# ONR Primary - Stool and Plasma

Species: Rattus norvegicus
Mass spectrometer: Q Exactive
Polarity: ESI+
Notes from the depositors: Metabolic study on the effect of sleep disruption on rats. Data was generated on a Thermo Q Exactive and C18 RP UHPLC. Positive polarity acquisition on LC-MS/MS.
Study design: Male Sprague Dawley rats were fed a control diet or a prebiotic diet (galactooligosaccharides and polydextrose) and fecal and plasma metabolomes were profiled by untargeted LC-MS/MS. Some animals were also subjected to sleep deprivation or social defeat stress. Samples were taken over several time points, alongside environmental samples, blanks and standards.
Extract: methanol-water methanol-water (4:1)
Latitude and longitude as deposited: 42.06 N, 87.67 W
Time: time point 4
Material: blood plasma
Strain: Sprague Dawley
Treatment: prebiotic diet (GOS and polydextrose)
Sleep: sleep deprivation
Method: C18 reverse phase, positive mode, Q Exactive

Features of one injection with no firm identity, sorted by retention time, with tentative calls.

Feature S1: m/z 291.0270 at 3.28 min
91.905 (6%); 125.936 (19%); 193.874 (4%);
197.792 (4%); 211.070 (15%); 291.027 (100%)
Tentative composition C11H16O3PS2+.
Ranked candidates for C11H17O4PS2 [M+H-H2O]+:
Fensulfothion, CCOP(=S)(OCC)Oc1ccc(S(C)=O)cc1, p=0.11
other, p=0.89

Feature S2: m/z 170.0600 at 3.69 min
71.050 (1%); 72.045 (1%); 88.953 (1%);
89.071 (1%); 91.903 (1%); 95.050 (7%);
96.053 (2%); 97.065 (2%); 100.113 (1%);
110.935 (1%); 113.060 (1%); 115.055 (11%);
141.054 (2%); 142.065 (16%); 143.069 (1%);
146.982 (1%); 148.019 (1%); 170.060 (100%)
C11H8NO+; most likely C11H7NO as [M+H]+. No structure assigned.

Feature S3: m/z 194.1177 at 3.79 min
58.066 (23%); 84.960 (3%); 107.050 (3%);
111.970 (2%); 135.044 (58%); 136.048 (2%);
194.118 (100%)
Fragments: 135.044 C8H7O2+, 58.066 C3H8N+. [M]+ of C11H16NO2; best candidate, uncertain: (4-carboxyphenyl)methyl-trimethylazanium, C[N+](C)(C)Cc1ccc(C(=O)O)cc1.
Ranked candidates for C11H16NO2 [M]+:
(4-carboxyphenyl)methyl-trimethylazanium, C[N+](C)(C)Cc1ccc(C(=O)O)cc1, p=0.58
(3-carboxyphenyl)methyl-trimethylazanium, C[N+](C)(C)Cc1cccc(C(=O)O)c1, p=0.06
other, p=0.36

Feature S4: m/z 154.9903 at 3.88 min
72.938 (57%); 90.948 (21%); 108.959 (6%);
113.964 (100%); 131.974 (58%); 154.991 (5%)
Reads as inorganic or metal-containing ion.

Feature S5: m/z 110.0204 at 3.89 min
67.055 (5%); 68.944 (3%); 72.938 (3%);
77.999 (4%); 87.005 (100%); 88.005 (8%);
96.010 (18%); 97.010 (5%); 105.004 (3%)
Reads as magnesium adduct ion (MgC2H4N3O+). A better scan would help confirm this.

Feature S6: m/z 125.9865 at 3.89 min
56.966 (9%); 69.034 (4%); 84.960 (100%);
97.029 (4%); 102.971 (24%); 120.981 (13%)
Reads as calcium adduct ion (CaC3H4NO2+).

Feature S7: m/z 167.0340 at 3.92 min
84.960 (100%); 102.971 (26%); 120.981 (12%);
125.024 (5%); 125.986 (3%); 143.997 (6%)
Reads as inorganic or metal-containing ion.

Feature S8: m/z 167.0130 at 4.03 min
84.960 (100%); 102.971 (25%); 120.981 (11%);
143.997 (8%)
Reads as inorganic or metal-containing ion.
